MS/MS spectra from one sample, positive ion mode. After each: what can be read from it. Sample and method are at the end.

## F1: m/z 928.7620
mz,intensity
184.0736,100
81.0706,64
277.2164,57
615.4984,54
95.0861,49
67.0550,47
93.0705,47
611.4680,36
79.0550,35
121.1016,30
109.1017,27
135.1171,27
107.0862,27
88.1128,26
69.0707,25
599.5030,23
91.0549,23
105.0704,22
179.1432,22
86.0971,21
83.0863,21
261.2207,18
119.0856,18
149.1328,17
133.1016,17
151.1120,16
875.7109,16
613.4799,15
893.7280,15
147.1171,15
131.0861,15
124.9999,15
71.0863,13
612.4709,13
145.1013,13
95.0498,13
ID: Neutral losses: H2O + NH3 to 893.7280. Low-mass fragments fit 149.1328 C11H17+, 147.1171 C11H15+, 145.1013 C11H13+, 135.1171 C10H15+, 133.1016 C10H13+, 131.0861 C10H11+, 121.1016 C9H13+, 119.0856 C9H11+, 109.1017 C8H13+, 107.0862 C8H11+, 105.0704 C8H9+, 95.0861 C7H11+, 93.0705 C7H9+, 91.0549 C7H7+, 88.1128 C5H14N+, 86.0971 C5H12N+, 83.0863 C6H11+, 81.0706 C6H9+, 79.0550 C6H7+, 71.0863 C5H11+, 69.0707 C5H9+, 67.0550 C5H7+. Often a marker: 91.0549 (benzyl or tropylium); isomers are possible. RT 10.7 min.

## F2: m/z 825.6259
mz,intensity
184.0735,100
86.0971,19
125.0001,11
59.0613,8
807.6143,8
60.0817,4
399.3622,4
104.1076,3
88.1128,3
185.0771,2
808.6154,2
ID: Low-mass fragments fit 86.0971 C5H12N+, 59.0613 C2H7N2+. RT 10.7 min.

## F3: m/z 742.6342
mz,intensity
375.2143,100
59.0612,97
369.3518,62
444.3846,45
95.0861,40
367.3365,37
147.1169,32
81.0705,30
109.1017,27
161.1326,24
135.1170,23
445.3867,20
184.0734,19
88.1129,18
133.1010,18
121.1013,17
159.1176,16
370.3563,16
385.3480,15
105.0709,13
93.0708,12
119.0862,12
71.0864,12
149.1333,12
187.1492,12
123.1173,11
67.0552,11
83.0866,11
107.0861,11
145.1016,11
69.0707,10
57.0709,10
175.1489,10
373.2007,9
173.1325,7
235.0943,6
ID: Tentative composition C47H84NO5+. A better scan would help confirm this. RT 10.7 min.
Peaks: m/z 57.0709 C4H9+; m/z 67.0552 C5H7+; m/z 69.0707 C5H9+; m/z 71.0864 C5H11+; m/z 81.0705 C6H9+; m/z 83.0866 C6H11+; m/z 93.0708 C7H9+; m/z 95.0861 C7H11+; m/z 105.0709 C8H9+; m/z 107.0861 C8H11+; m/z 109.1017 C8H13+; m/z 119.0862 C9H11+; m/z 121.1013 C9H13+; m/z 123.1173 C9H15+; m/z 133.1010 C10H13+; m/z 135.1170 C10H15+; m/z 145.1016 C11H13+; m/z 147.1169 C11H15+; m/z 149.1333 C11H17+; m/z 159.1176 C12H15+; m/z 161.1326 C12H17+; m/z 173.1325 C13H17+; m/z 175.1489 C13H19+; m/z 187.1492 C14H19+; m/z 367.3365 C27H43+; m/z 369.3518 C27H45+; m/z 373.2007 C22H29O5+; m/z 385.3480 C27H45O+; m/z 444.3846 C29H50NO2+

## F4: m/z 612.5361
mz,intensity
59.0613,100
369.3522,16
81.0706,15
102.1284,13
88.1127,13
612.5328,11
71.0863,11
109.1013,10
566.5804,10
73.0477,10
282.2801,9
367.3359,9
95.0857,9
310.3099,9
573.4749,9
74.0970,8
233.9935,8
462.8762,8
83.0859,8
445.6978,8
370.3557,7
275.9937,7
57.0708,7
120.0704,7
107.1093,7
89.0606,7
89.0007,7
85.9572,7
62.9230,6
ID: Low-mass fragments fit 109.1013 C8H13+, 102.1284 C6H16N+, 95.0857 C7H11+, 89.0606 C4H9O2+, 88.1127 C5H14N+, 83.0859 C6H11+, 81.0706 C6H9+, 74.0970 C4H12N+, 71.0863 C5H11+, 59.0613 C2H7N2+, 57.0708 C4H9+. RT 10.7 min.

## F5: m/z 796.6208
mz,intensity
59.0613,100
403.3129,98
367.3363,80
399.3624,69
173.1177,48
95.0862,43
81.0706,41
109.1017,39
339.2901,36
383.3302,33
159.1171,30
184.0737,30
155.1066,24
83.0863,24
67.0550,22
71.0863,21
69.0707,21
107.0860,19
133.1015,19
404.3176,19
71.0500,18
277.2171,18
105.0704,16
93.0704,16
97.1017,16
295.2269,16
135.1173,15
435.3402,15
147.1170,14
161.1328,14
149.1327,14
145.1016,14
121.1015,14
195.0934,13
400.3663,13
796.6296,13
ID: Tentative composition C44H88NNaO7P+. Likely class: Glycerophospholipids. A better scan would help confirm this. RT 10.8 min.
Peaks: m/z 67.0550 C5H7+; m/z 69.0707 C5H9+; m/z 71.0500 C4H7O+; m/z 71.0863 C5H11+; m/z 81.0706 C6H9+; m/z 83.0863 C6H11+; m/z 93.0704 C7H9+; m/z 95.0862 C7H11+; m/z 97.1017 C7H13+; m/z 105.0704 C8H9+; m/z 107.0860 C8H11+; m/z 109.1017 C8H13+; m/z 121.1015 C9H13+; m/z 133.1015 C10H13+; m/z 135.1173 C10H15+; m/z 145.1016 C11H13+; m/z 147.1170 C11H15+; m/z 149.1327 C11H17+; m/z 155.1066 C9H15O2+; m/z 159.1171 C12H15+; m/z 161.1328 C12H17+; m/z 173.1177 C9H17O3+; m/z 277.2171 C18H29O2+; m/z 796.6296 precursor

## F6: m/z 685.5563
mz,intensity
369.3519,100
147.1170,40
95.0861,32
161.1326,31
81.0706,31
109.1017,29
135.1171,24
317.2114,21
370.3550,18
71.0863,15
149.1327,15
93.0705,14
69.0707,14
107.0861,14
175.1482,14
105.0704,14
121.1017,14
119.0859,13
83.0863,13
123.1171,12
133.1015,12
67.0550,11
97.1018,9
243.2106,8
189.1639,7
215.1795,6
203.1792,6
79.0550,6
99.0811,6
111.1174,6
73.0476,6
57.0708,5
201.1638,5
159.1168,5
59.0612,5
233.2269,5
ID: Likely formula C45H74O3 ([M+Na]+, ion C45H74NaO3+). Likely class: Steroids and steroid derivatives. Another ion of the same compound would help confirm this. RT 10.8 min.
Peaks: m/z 57.0708 C4H9+; m/z 67.0550 C5H7+; m/z 69.0707 C5H9+; m/z 71.0863 C5H11+; m/z 79.0550 C6H7+; m/z 81.0706 C6H9+; m/z 83.0863 C6H11+; m/z 93.0705 C7H9+; m/z 95.0861 C7H11+; m/z 97.1018 C7H13+; m/z 99.0811 C6H11O+; m/z 105.0704 C8H9+; m/z 107.0861 C8H11+; m/z 109.1017 C8H13+; m/z 111.1174 C8H15+; m/z 119.0859 C9H11+; m/z 121.1017 C9H13+; m/z 123.1171 C9H15+; m/z 133.1015 C10H13+; m/z 135.1171 C10H15+; m/z 147.1170 C11H15+; m/z 149.1327 C11H17+; m/z 159.1168 C12H15+; m/z 161.1326 C12H17+; m/z 175.1482 C13H19+; m/z 189.1639 C14H21+; m/z 201.1638 C15H21+; m/z 215.1795 C16H23+; m/z 233.2269 C17H29+

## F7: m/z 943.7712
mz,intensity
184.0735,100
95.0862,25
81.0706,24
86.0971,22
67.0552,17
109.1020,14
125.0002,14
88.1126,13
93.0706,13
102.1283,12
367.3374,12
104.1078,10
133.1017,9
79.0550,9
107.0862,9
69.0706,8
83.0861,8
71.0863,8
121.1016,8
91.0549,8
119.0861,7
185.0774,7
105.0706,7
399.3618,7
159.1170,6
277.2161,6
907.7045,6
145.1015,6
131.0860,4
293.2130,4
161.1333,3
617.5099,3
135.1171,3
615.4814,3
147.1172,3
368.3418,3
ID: Low-mass fragments fit 159.1170 C12H15+, 145.1015 C11H13+, 133.1017 C10H13+, 121.1016 C9H13+, 119.0861 C9H11+, 109.1020 C8H13+, 107.0862 C8H11+, 105.0706 C8H9+, 104.1078 C5H14NO+, 102.1283 C6H16N+, 95.0862 C7H11+, 93.0706 C7H9+, 91.0549 C7H7+, 88.1126 C5H14N+, 86.0971 C5H12N+, 83.0861 C6H11+, 81.0706 C6H9+, 79.0550 C6H7+, 71.0863 C5H11+, 69.0706 C5H9+, 67.0552 C5H7+. RT 10.8 min.

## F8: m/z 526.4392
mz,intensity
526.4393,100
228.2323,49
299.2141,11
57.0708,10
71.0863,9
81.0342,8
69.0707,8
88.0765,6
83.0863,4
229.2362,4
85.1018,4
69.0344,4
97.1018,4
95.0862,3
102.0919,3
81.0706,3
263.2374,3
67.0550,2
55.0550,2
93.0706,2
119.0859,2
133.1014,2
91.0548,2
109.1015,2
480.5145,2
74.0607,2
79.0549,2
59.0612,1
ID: Low-mass fragments fit 97.1018 C7H13+, 95.0862 C7H11+, 88.0765 C4H10NO+, 85.1018 C6H13+, 83.0863 C6H11+, 81.0706 C6H9+, 81.0342 C5H5O+, 71.0863 C5H11+, 69.0707 C5H9+, 69.0344 C4H5O+, 57.0708 C4H9+. RT 10.8 min.

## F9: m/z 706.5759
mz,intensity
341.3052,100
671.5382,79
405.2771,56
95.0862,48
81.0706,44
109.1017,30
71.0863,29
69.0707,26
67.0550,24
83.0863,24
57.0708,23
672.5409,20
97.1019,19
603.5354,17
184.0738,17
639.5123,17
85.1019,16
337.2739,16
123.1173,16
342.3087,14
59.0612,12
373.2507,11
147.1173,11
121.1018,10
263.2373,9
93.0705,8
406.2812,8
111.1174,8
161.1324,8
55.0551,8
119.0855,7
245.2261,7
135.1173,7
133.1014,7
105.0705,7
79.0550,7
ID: Low-mass fragments fit 147.1173 C11H15+, 135.1173 C10H15+, 133.1014 C10H13+, 123.1173 C9H15+, 121.1018 C9H13+, 119.0855 C9H11+, 111.1174 C8H15+, 109.1017 C8H13+, 105.0705 C8H9+, 97.1019 C7H13+, 95.0862 C7H11+, 93.0705 C7H9+, 85.1019 C6H13+, 83.0863 C6H11+, 81.0706 C6H9+, 79.0550 C6H7+, 71.0863 C5H11+, 69.0707 C5H9+, 67.0550 C5H7+, 59.0612 C2H7N2+, 57.0708 C4H9+, 55.0551 C4H7+. RT 10.8 min.

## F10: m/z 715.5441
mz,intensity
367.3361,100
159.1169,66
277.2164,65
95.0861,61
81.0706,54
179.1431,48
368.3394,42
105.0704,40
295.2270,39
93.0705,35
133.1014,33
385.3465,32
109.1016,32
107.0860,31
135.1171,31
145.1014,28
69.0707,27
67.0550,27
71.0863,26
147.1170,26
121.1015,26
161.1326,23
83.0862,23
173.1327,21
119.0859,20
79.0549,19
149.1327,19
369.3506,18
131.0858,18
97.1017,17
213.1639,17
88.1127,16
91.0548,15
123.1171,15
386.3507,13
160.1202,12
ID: Low-mass fragments fit 173.1327 C13H17+, 161.1326 C12H17+, 159.1169 C12H15+, 149.1327 C11H17+, 147.1170 C11H15+, 145.1014 C11H13+, 135.1171 C10H15+, 133.1014 C10H13+, 131.0858 C10H11+, 123.1171 C9H15+, 121.1015 C9H13+, 119.0859 C9H11+, 109.1016 C8H13+, 107.0860 C8H11+, 105.0704 C8H9+, 97.1017 C7H13+, 95.0861 C7H11+, 93.0705 C7H9+, 91.0548 C7H7+, 88.1127 C5H14N+, 83.0862 C6H11+, 81.0706 C6H9+, 79.0549 C6H7+, 71.0863 C5H11+, 69.0707 C5H9+, 67.0550 C5H7+. Formula candidates: C39H75N2O9+ (100% of fragment height). RT 10.8 min.

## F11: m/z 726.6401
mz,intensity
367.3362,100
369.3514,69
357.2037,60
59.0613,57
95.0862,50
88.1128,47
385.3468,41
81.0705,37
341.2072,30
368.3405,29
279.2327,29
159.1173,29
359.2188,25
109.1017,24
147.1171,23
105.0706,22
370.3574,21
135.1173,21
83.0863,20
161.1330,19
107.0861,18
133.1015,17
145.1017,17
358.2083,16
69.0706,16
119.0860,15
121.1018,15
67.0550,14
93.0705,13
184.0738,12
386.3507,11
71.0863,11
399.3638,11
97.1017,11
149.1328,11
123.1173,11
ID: Tentative composition C47H84NO4+. RT 10.8 min.
Peaks: m/z 67.0550 C5H7+; m/z 69.0706 C5H9+; m/z 71.0863 C5H11+; m/z 81.0705 C6H9+; m/z 83.0863 C6H11+; m/z 93.0705 C7H9+; m/z 95.0862 C7H11+; m/z 97.1017 C7H13+; m/z 105.0706 C8H9+; m/z 107.0861 C8H11+; m/z 109.1017 C8H13+; m/z 119.0860 C9H11+; m/z 121.1018 C9H13+; m/z 123.1173 C9H15+; m/z 133.1015 C10H13+; m/z 135.1173 C10H15+; m/z 145.1017 C11H13+; m/z 147.1171 C11H15+; m/z 149.1328 C11H17+; m/z 159.1173 C12H15+; m/z 161.1330 C12H17+; m/z 279.2327 C18H31O2+; m/z 367.3362 C27H43+; m/z 369.3514 C27H45+; m/z 385.3468 C27H45O+; m/z 399.3638 C28H47O+

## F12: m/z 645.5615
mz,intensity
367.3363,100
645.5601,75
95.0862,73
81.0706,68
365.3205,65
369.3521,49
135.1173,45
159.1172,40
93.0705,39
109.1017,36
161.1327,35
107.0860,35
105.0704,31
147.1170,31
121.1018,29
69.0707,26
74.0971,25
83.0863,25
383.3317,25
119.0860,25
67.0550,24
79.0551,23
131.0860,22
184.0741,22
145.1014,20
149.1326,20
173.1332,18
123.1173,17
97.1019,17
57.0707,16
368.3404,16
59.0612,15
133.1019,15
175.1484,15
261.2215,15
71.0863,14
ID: Tentative composition C45H73O2+. Another ion of the same compound would help confirm this. RT 10.8 min.
Peaks: m/z 57.0707 C4H9+; m/z 67.0550 C5H7+; m/z 69.0707 C5H9+; m/z 71.0863 C5H11+; m/z 79.0551 C6H7+; m/z 81.0706 C6H9+; m/z 83.0863 C6H11+; m/z 93.0705 C7H9+; m/z 95.0862 C7H11+; m/z 97.1019 C7H13+; m/z 105.0704 C8H9+; m/z 107.0860 C8H11+; m/z 109.1017 C8H13+; m/z 119.0860 C9H11+; m/z 121.1018 C9H13+; m/z 123.1173 C9H15+; m/z 131.0860 C10H11+; m/z 133.1019 C10H13+; m/z 135.1173 C10H15+; m/z 145.1014 C11H13+; m/z 147.1170 C11H15+; m/z 149.1326 C11H17+; m/z 159.1172 C12H15+; m/z 161.1327 C12H17+; m/z 173.1332 C13H17+; m/z 175.1484 C13H19+; m/z 261.2215 C18H29O+; m/z 365.3205 C27H41+; m/z 367.3363 C27H43+; m/z 369.3521 C27H45+; m/z 383.3317 C27H43O+; m/z 645.5601 precursor

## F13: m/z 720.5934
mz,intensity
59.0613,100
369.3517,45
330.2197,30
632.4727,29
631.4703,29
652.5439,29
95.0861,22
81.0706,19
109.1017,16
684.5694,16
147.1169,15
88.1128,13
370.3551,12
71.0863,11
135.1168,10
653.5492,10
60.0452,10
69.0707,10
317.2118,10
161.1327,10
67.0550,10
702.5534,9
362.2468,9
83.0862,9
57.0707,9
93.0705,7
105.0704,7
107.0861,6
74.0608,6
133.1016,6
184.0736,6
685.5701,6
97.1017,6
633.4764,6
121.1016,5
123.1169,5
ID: Likely formula C47H74O4 ([M+NH4]+, ion C47H78NO4+). A better scan would help confirm this. RT 10.8 min.
Possible structures for C47H74O4 [M+NH4]+ (probability): 34% CCCCCC(O)C=CC1C(=O)C=CC1CC=CCCCC(=O)OC1CCC2(C)C(=CCC3C2CCC2(C)C(C(C)CCCC(C)C)CCC32)C1; 66% none of these
Peaks: m/z 57.0707 C4H9+; m/z 67.0550 C5H7+; m/z 69.0707 C5H9+; m/z 71.0863 C5H11+; m/z 81.0706 C6H9+; m/z 83.0862 C6H11+; m/z 93.0705 C7H9+; m/z 95.0861 C7H11+; m/z 97.1017 C7H13+; m/z 105.0704 C8H9+; m/z 107.0861 C8H11+; m/z 109.1017 C8H13+; m/z 121.1016 C9H13+; m/z 123.1169 C9H15+; m/z 133.1016 C10H13+; m/z 135.1168 C10H15+; m/z 147.1169 C11H15+; m/z 161.1327 C12H17+; m/z 317.2118 C20H29O3+; m/z 330.2197 C21H30O3+•; m/z 369.3517 C27H45+

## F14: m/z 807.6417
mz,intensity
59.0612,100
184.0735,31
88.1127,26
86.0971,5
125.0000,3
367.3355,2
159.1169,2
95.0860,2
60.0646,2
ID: Tentative composition C45H89N2NaO6P+. RT 10.8 min.
Peaks: m/z 59.0612 C2H7N2+; m/z 86.0971 C5H12N+; m/z 88.1127 C5H14N+

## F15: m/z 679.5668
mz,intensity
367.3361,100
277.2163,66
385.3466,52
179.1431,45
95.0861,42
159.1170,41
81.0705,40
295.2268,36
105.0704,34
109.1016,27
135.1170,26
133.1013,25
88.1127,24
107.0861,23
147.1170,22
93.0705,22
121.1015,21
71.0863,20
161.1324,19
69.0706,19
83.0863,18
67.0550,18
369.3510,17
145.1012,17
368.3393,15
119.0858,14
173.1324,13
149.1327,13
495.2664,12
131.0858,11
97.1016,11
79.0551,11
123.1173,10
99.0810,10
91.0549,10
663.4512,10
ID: Tentative composition C45H75O4+. Likely class: Steroids and steroid derivatives. RT 10.8 min.
Peaks: m/z 67.0550 C5H7+; m/z 69.0706 C5H9+; m/z 71.0863 C5H11+; m/z 79.0551 C6H7+; m/z 81.0705 C6H9+; m/z 83.0863 C6H11+; m/z 91.0549 C7H7+; m/z 93.0705 C7H9+; m/z 95.0861 C7H11+; m/z 97.1016 C7H13+; m/z 99.0810 C6H11O+; m/z 105.0704 C8H9+; m/z 107.0861 C8H11+; m/z 109.1016 C8H13+; m/z 119.0858 C9H11+; m/z 121.1015 C9H13+; m/z 123.1173 C9H15+; m/z 131.0858 C10H11+; m/z 133.1013 C10H13+; m/z 135.1170 C10H15+; m/z 145.1012 C11H13+; m/z 147.1170 C11H15+; m/z 149.1327 C11H17+; m/z 159.1170 C12H15+; m/z 161.1324 C12H17+; m/z 173.1324 C13H17+; m/z 179.1431 C12H19O+; m/z 277.2163 C18H29O2+; m/z 295.2268 C18H31O3+; m/z 367.3361 C27H43+; m/z 369.3510 C27H45+; m/z 385.3466 C27H45O+

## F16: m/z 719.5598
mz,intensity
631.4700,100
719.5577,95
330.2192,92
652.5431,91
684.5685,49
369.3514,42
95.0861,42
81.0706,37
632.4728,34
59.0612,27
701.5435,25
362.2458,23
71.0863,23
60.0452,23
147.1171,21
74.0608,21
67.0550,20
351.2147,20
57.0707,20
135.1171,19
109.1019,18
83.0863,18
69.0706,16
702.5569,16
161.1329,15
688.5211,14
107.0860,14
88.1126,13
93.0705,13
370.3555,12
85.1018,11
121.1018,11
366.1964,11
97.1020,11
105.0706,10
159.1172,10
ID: Neutral losses: CH5N to 688.5211. Low-mass fragments fit 161.1329 C12H17+, 159.1172 C12H15+, 147.1171 C11H15+, 135.1171 C10H15+, 121.1018 C9H13+, 109.1019 C8H13+, 107.0860 C8H11+, 105.0706 C8H9+, 97.1020 C7H13+, 95.0861 C7H11+, 93.0705 C7H9+, 88.1126 C5H14N+, 85.1018 C6H13+, 83.0863 C6H11+, 81.0706 C6H9+, 74.0608 C3H8NO+, 71.0863 C5H11+, 69.0706 C5H9+, 67.0550 C5H7+, 60.0452 C2H6NO+, 59.0612 C2H7N2+, 57.0707 C4H9+. RT 10.8 min.

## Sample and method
Source: Homo sapiens
Preparation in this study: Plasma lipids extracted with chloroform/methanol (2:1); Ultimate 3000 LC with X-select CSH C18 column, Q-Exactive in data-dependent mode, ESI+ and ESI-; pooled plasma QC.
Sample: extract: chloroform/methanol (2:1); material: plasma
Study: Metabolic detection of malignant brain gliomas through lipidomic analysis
Keywords: Malignant brain gliomas, Lipidomics
